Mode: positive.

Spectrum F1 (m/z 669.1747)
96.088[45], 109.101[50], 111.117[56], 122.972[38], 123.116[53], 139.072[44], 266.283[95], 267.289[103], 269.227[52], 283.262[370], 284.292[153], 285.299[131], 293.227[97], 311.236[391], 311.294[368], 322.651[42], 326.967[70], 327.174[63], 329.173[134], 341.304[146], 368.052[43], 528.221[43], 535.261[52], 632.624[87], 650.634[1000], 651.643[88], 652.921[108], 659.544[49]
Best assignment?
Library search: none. No formula scored well. By mass alone: 123.116 C9H15+, 111.117 C8H15+, 109.101 C8H13+. It comes off at 61.4 min.

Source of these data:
Organism: Homo sapiens
Instrument: LTQ Orbitrap Velos
Study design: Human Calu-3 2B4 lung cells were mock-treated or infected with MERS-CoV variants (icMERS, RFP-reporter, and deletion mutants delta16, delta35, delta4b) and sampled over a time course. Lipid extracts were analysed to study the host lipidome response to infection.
Time: 24 hours
Material: Calu-3 2B4 cells
Method: lipidomics, positive mode
Treatment: mock infection
Project: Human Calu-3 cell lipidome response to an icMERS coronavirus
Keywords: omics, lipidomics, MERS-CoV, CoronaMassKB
